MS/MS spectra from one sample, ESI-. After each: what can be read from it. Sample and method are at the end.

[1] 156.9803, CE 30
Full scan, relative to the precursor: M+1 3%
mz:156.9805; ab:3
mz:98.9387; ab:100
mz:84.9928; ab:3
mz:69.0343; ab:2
Reads as inorganic or metal-containing ion. It comes off at 296 s.

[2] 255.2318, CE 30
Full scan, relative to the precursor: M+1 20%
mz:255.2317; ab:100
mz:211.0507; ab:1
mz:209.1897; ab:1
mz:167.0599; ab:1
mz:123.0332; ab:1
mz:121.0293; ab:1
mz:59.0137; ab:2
Composition C16H31O2-; not identified further. May be an in-source fragment. It comes off at 299 s.

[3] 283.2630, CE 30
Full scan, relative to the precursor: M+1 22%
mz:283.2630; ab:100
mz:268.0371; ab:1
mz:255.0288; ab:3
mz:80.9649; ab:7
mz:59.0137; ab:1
Composition C18H35O2-; not identified further. May be an in-source fragment. It comes off at 299 s.

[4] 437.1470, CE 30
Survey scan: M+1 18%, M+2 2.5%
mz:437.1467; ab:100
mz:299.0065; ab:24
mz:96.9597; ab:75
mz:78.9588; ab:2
Candidate ion formulas, none certain: C18H29O10S- (71% of fragment height). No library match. It comes off at 300 s.

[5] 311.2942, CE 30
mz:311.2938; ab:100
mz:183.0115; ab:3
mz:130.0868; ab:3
Ion formula probably C20H39O2-. This scan alone may not settle the call. The spectrum may be mixed. It comes off at 300 s.

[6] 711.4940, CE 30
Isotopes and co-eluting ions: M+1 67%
mz:711.4957; ab:40; assignment:C40H72O8P- (precursor)
mz:283.2629; ab:35; assignment:C18H35O2-
mz:282.2505; ab:10
mz:281.2472; ab:91; assignment:C18H33O2-
mz:280.2351; ab:14
mz:279.2317; ab:100; assignment:C18H31O2-
mz:278.2195; ab:9
mz:277.2161; ab:87; assignment:C18H29O2-
mz:167.0108; ab:8; assignment:C4H8O5P-
mz:110.9848; ab:11; assignment:CH4O4P-
Ion C40H72O8P-, likely [M-H]- of C40H73O8P; structure open. Class: Glycerophospholipids. It comes off at 301 s.
Structure candidates for C40H73O8P [M-H]-, most likely first: CCC=CCC=CCC=CCCCCCCCC(=O)OC(COC(=O)CCCCCCCCCCCCCCCCC)COP(=O)(O)OC 0.30; something else 0.70

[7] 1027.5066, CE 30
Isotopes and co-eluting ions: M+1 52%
mz:984.5189; ab:27
mz:983.5168; ab:100; assignment:C50H79O19-
mz:941.5078; ab:3
mz:879.5070; ab:2
mz:205.0708; ab:2
mz:113.0240; ab:3
Ion C51H79O21-, likely [M-H]- of C51H80O21; structure open. It comes off at 302 s.
Structure candidates for C51H80O21 [M-H]-, most likely first: 3-(4'O-Malonyl)Rha(1-2)Gal(1-2)GluA-Soyasaponenol B( NMR), CC1OC(OC2C(OC3C(OC4CCC5(C)C(CCC6(C)C5CC=C5C7CC(C)(C)CC(O)C7(C)CCC56C)C4(C)CO)OC(C(=O)O)C(O)C3O)OC(CO)C(O)C2O)C(O)C(O)C1OC(=O)CC(=O)O 0.16; CC1OC(OC2CCC3(C)C(CCC4(C)C3C=CC35OCC6(CCC(C)(C)CC63)C(O)CC45C)C2(C)CO)C(OC2OC(COC(=O)CC(=O)O)C(O)C(O)C2O)C(OC2OC(CO)C(O)C(O)C2O)C1O 0.06; something else 0.78

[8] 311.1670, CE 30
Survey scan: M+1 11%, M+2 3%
mz:311.1673; ab:100; assignment:C17H27O3S- (precursor)
mz:183.0112; ab:4; assignment:C8H7O3S-
mz:130.0867; ab:1
Ion C17H27O3S-, likely [M-H]- of C17H28O3S; structure open. This scan alone may not settle the call. It comes off at 302 s.
Structure candidates for C17H28O3S [M-H]-, most likely first: 4-undecylbenzenesulfonic acid, CCCCCCCCCCCc1ccc(S(=O)(=O)O)cc1 0.21; 4-undecan-3-ylbenzenesulfonic acid, CCCCCCCCC(CC)c1ccc(S(=O)(=O)O)cc1 0.09; C11-LAS, CCCCCCC(CCCC)c1ccc(S(=O)(=O)O)cc1 0.03; 4-undecan-2-ylbenzenesulfonic acid, CCCCCCCCCC(C)c1ccc(S(=O)(=O)O)cc1 0.03; something else 0.64

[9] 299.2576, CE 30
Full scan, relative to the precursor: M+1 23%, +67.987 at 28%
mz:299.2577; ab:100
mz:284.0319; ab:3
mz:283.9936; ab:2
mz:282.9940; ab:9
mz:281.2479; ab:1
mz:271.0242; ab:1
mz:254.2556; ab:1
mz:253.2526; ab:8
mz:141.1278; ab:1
Composition C18H35O3-; not identified further. It comes off at 303 s.

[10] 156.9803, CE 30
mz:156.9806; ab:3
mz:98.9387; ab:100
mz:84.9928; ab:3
Reads as inorganic or metal-containing ion. It comes off at 305 s.

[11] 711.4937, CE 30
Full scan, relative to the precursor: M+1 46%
mz:711.4961; ab:32; assignment:C40H72O8P- (precursor)
mz:283.2630; ab:35; assignment:C18H35O2-
mz:282.2507; ab:9
mz:281.2473; ab:91; assignment:C18H33O2-
mz:280.2352; ab:14
mz:279.2317; ab:100; assignment:C18H31O2-
mz:278.2193; ab:9
mz:277.2161; ab:83; assignment:C18H29O2-
mz:167.0108; ab:7; assignment:C4H8O5P-
mz:110.9848; ab:11; assignment:CH4O4P-
Ion C40H72O8P-, likely [M-H]- of C40H73O8P; structure open. Class: Glycerophospholipids. It comes off at 308 s.
Structure candidates for C40H73O8P [M-H]-, most likely first: CCC=CCC=CCC=CCCCCCCCC(=O)OC(COC(=O)CCCCCCCCCCCCCCCCC)COP(=O)(O)OC 0.30; something else 0.70

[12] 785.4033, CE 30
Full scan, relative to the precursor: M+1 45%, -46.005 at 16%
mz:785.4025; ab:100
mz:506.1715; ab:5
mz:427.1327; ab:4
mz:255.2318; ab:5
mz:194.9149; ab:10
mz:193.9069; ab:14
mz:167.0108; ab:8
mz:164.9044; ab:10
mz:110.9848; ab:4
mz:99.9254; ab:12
No confident formula. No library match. It comes off at 310 s.

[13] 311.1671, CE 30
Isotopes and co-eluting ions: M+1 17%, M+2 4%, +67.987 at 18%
mz:311.1670; ab:100; assignment:C17H27O3S- (precursor)
mz:283.2624; ab:1
mz:184.0178; ab:1
mz:183.0113; ab:4; assignment:C8H7O3S-
Ion C17H27O3S-, likely [M-H]- of C17H28O3S; structure open. It comes off at 312 s.
Structure candidates for C17H28O3S [M-H]-, most likely first: 4-undecan-3-ylbenzenesulfonic acid, CCCCCCCCC(CC)c1ccc(S(=O)(=O)O)cc1 0.28; 4-undecylbenzenesulfonic acid, CCCCCCCCCCCc1ccc(S(=O)(=O)O)cc1 0.13; 4-undecan-2-ylbenzenesulfonic acid, CCCCCCCCCC(C)c1ccc(S(=O)(=O)O)cc1 0.06; C11-LAS, CCCCCCC(CCCC)c1ccc(S(=O)(=O)O)cc1 0.06; something else 0.47

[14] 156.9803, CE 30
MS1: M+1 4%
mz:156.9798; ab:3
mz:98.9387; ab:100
Reads as inorganic or metal-containing ion. It comes off at 313 s.

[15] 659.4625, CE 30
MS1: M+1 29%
mz:424.2528; ab:8
mz:423.2496; ab:67; assignment:C20H40O7P-
mz:256.2350; ab:9
mz:255.2317; ab:100; assignment:C16H31O2-
mz:253.2160; ab:18; assignment:C16H29O2-
mz:185.0212; ab:2
mz:167.0107; ab:11; assignment:C4H8O5P-
mz:110.9847; ab:4; assignment:CH4O4P-
mz:96.9596; ab:9
Tentatively CCCCCCC=CCCCCCCCC(=O)OC(COC(=O)CCCCCCCCCCCCCCC)COP(=O)(O)OC or a related isomer (C36H69O8P, [M-H]-). Class: Glycerophospholipids. It comes off at 314 s.
Structure candidates for C36H69O8P [M-H]-, most likely first: CCCCCCC=CCCCCCCCC(=O)OC(COC(=O)CCCCCCCCCCCCCCC)COP(=O)(O)OC 0.53; something else 0.47

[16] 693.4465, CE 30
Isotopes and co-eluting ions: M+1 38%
mz:693.4510; ab:34; assignment:C37H67NaO8P- (precursor)
mz:433.2328; ab:10; assignment:C19H39NaO7P-
mz:415.2231; ab:22; assignment:C21H36O6P-
mz:413.2075; ab:26; assignment:C21H34O6P-
mz:280.2347; ab:10
mz:279.2316; ab:100; assignment:C18H31O2-
mz:278.2194; ab:19
mz:277.2161; ab:96; assignment:C18H29O2-
mz:152.9952; ab:73
mz:78.9587; ab:37; assignment:O3P-
Ion formula probably C37H67NaO8P-. Class: Glycerophospholipids. This ion alone may not settle the call. It comes off at 314 s.

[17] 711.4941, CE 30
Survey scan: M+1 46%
mz:711.4948; ab:35; assignment:C40H72O8P- (precursor)
mz:283.2628; ab:37; assignment:C18H35O2-
mz:282.2503; ab:9
mz:281.2471; ab:91; assignment:C18H33O2-
mz:280.2350; ab:14
mz:279.2316; ab:100; assignment:C18H31O2-
mz:278.2194; ab:9
mz:277.2161; ab:87; assignment:C18H29O2-
mz:167.0108; ab:7; assignment:C4H8O5P-
mz:110.9848; ab:11; assignment:CH4O4P-
Ion C40H72O8P-, likely [M-H]- of C40H73O8P; structure open. Class: Glycerophospholipids. It comes off at 314 s.
Structure candidates for C40H73O8P [M-H]-, most likely first: CCC=CCC=CCC=CCCCCCCCC(=O)OC(COC(=O)CCCCCCCCCCCCCCCCC)COP(=O)(O)OC 0.30; something else 0.70

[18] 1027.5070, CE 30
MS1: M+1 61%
mz:984.5189; ab:26
mz:983.5162; ab:100; assignment:C50H79O19-
mz:941.5063; ab:3
mz:923.4957; ab:2
mz:205.0707; ab:2
mz:113.0239; ab:3
Ion C51H79O21-, likely [M-H]- of C51H80O21; structure open. Class: Prenol lipids. It comes off at 315 s.
Structure candidates for C51H80O21 [M-H]-, most likely first: 3-(4'O-Malonyl)Rha(1-2)Gal(1-2)GluA-Soyasaponenol B( NMR), CC1OC(OC2C(OC3C(OC4CCC5(C)C(CCC6(C)C5CC=C5C7CC(C)(C)CC(O)C7(C)CCC56C)C4(C)CO)OC(C(=O)O)C(O)C3O)OC(CO)C(O)C2O)C(O)C(O)C1OC(=O)CC(=O)O 0.16; CC1OC(OC2CCC3(C)C(CCC4(C)C3C=CC35OCC6(CCC(C)(C)CC63)C(O)CC45C)C2(C)CO)C(OC2OC(COC(=O)CC(=O)O)C(O)C(O)C2O)C(OC2OC(CO)C(O)C(O)C2O)C1O 0.06; something else 0.78

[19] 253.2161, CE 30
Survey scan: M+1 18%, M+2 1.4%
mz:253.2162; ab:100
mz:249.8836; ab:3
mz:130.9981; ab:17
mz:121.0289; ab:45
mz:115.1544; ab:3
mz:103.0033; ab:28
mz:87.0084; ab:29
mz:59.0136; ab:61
Composition C16H29O2-; not identified further. May be an in-source fragment. It comes off at 315 s.

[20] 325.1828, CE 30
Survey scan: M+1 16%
mz:325.1831; ab:100; assignment:C18H29O3S- (precursor)
mz:281.2471; ab:1
mz:197.0275; ab:1; assignment:C9H9O3S-
mz:183.0115; ab:2; assignment:C8H7O3S-
mz:179.0556; ab:1
mz:116.0711; ab:1
mz:96.9600; ab:1
mz:59.0136; ab:1; assignment:C2H3O2-
Ion C18H29O3S-, likely [M-H]- of C18H30O3S; structure open. This scan alone may not settle the call. It comes off at 317 s.
Structure candidates for C18H30O3S [M-H]-, most likely first: Dodecylbenzenesulfonic acid, CCCCCCCCCCCCc1ccc(S(=O)(=O)O)cc1 0.29; 2-dodecylbenzenesulfonic acid, CCCCCCCCCCCCc1ccccc1S(=O)(=O)O 0.08; 4-dodecan-3-ylbenzenesulfonic acid, CCCCCCCCCC(CC)c1ccc(S(=O)(=O)O)cc1 0.07; something else 0.56

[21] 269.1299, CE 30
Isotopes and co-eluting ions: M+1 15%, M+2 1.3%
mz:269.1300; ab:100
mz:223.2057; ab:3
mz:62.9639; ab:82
Ion C14H22O3P-, likely [M-H]- of C14H23O3P; structure open. Class: Benzene and substituted derivatives. It comes off at 318 s.

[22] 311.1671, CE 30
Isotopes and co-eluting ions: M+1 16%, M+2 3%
mz:311.1672; ab:100; assignment:C17H27O3S- (precursor)
mz:184.0188; ab:1; assignment:C8H8O3S-•
mz:183.0113; ab:2; assignment:C8H7O3S-
Ion C17H27O3S-, likely [M-H]- of C17H28O3S; structure open. Class: Benzene and substituted derivatives. It comes off at 319 s.
Structure candidates for C17H28O3S [M-H]-, most likely first: 4-undecan-2-ylbenzenesulfonic acid, CCCCCCCCCC(C)c1ccc(S(=O)(=O)O)cc1 0.19; something else 0.81

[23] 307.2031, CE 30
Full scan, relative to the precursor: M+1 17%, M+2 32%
mz:272.2301; ab:11
mz:271.2267; ab:100; assignment:C16H31O3-
mz:225.2211; ab:17; assignment:C15H29O-
mz:96.9599; ab:7
Tentatively hydroxyhexadecanoate, CCCCCCCCCCCCCCC(O)C(=O)O or a related isomer (C16H32O3, [M+Cl]-). Class: Fatty Acyls. It comes off at 319 s.
Structure candidates for C16H32O3 [M+Cl]-, most likely first: hydroxyhexadecanoate, CCCCCCCCCCCCCCC(O)C(=O)O 0.28; 7-hydroxyhexadecanoic acid, CCCCCCCCCC(O)CCCCCC(=O)O 0.09; 16-hydroxypalmitic acid, O=C(O)CCCCCCCCCCCCCCCO 0.09; something else 0.54

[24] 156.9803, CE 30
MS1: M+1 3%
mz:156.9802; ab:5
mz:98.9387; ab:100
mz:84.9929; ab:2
Reads as inorganic or metal-containing ion. It comes off at 320 s.

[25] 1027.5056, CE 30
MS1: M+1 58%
mz:984.5194; ab:29
mz:983.5162; ab:100; assignment:C50H79O19-
mz:982.5077; ab:11; assignment:C50H78O19-•
mz:941.5064; ab:6; assignment:C48H77O18-
mz:879.5073; ab:6; assignment:C47H75O15-
mz:733.4492; ab:2
mz:205.0708; ab:2
mz:113.0239; ab:5; assignment:C5H5O3-
Ion C51H79O21-, likely [M-H]- of C51H80O21; structure open. It comes off at 323 s.
Structure candidates for C51H80O21 [M-H]-, most likely first: 3-(4'O-Malonyl)Rha(1-2)Gal(1-2)GluA-Soyasaponenol B( NMR), CC1OC(OC2C(OC3C(OC4CCC5(C)C(CCC6(C)C5CC=C5C7CC(C)(C)CC(O)C7(C)CCC56C)C4(C)CO)OC(C(=O)O)C(O)C3O)OC(CO)C(O)C2O)C(O)C(O)C1OC(=O)CC(=O)O 0.16; CC1OC(OC2CCC3(C)C(CCC4(C)C3C=CC35OCC6(CCC(C)(C)CC63)C(O)CC45C)C2(C)CO)C(OC2OC(COC(=O)CC(=O)O)C(O)C(O)C2O)C(OC2OC(CO)C(O)C(O)C2O)C1O 0.06; something else 0.78

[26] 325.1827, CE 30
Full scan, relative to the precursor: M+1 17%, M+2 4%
mz:325.1826; ab:100; assignment:C18H29O3S- (precursor)
mz:183.0113; ab:2; assignment:C8H7O3S-
mz:88.0399; ab:1
Ion C18H29O3S-, likely [M-H]- of C18H30O3S; structure open. Class: Benzene and substituted derivatives. This scan alone may not settle the call. It comes off at 324 s.
Structure candidates for C18H30O3S [M-H]-, most likely first: Dodecylbenzenesulfonic acid, CCCCCCCCCCCCc1ccc(S(=O)(=O)O)cc1 0.29; 2-dodecylbenzenesulfonic acid, CCCCCCCCCCCCc1ccccc1S(=O)(=O)O 0.08; 4-dodecan-3-ylbenzenesulfonic acid, CCCCCCCCCC(CC)c1ccc(S(=O)(=O)O)cc1 0.07; something else 0.56

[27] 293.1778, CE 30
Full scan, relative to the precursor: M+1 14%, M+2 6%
mz:293.1774; ab:100; assignment:C14H29O4S- (precursor)
mz:221.1529; ab:1
mz:96.9597; ab:24; assignment:HO4S-
Ion C14H29O4S-, likely [M-H]- of C14H30O4S; structure open. Class: Organic sulfuric acids and derivatives. It comes off at 325 s.
Structure candidates for C14H30O4S [M-H]-, most likely first: Myristyl sulfate, CCCCCCCCCCCCCCOS(=O)(=O)O 0.30; sodium-tetradecyl-sulfate, CCCCC(CC)CCC(CC(C)C)OS(=O)(=O)O 0.11; something else 0.59

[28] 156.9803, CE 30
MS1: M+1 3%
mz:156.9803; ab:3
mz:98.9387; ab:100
Reads as inorganic or metal-containing ion. It comes off at 326 s.

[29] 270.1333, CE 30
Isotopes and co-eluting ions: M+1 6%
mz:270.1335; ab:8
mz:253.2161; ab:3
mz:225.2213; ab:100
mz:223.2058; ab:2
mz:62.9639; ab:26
Composition C14H22O3P-; not identified further. The selected precursor is its M+1 isotope peak. It comes off at 326 s.

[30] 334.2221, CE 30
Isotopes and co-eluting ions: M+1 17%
mz:291.1983; ab:100
mz:75.0086; ab:76; assignment:C2H3O3-
mz:74.0245; ab:40; assignment:C2H4NO2-
Ion formula probably C16H32NO6-. This scan alone may not settle the call. It comes off at 326 s.

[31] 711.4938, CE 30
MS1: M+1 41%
mz:711.4980; ab:31; assignment:C40H72O8P- (precursor)
mz:283.2628; ab:41; assignment:C18H35O2-
mz:282.2505; ab:10
mz:281.2471; ab:86; assignment:C18H33O2-
mz:280.2350; ab:14
mz:279.2316; ab:100; assignment:C18H31O2-
mz:278.2195; ab:10
mz:277.2160; ab:96; assignment:C18H29O2-
mz:167.0108; ab:8; assignment:C4H8O5P-
mz:110.9848; ab:12; assignment:CH4O4P-
Ion C40H72O8P-, likely [M-H]- of C40H73O8P; structure open. Class: Glycerophospholipids. It comes off at 327 s.
Structure candidates for C40H73O8P [M-H]-, most likely first: CCC=CCC=CCC=CCCCCCCCC(=O)OC(COC(=O)CCCCCCCCCCCCCCCCC)COP(=O)(O)OC 0.30; something else 0.70

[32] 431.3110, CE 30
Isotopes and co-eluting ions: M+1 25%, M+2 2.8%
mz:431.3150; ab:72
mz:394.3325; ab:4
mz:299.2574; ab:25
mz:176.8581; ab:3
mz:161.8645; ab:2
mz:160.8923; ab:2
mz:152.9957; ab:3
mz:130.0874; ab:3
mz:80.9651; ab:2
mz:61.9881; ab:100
Candidate ion formulas, none certain: C22H43N2O6- (46% of fragment height). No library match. It comes off at 329 s.

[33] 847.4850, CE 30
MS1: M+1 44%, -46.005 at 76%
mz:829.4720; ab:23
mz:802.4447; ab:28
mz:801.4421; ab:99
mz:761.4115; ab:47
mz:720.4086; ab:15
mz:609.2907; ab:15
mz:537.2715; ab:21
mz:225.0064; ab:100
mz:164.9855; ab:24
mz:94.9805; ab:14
Losses from the precursor: C2H6O to 801.4421. No confident formula. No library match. It comes off at 331 s.

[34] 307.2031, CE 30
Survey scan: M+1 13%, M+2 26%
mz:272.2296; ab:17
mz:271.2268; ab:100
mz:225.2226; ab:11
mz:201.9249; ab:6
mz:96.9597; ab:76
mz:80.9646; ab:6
Ion C16H32ClO3-, likely [M+Cl]- of C16H32O3; structure open. It comes off at 332 s.

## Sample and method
Source: Medicago sativa (alfalfa silage)
Acquired on: Thermo Orbitrap Exploris 120
Method: negative mode
Treatment: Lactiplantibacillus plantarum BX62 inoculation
Material: alfalfa silage
Sample: factor: BX62 inoculation; chromatography: Reversed phase; Phenomenex Kinetex HILIC (50 x 2.1 mm, 2.6 μm); sample source: BX62 Silage
Project: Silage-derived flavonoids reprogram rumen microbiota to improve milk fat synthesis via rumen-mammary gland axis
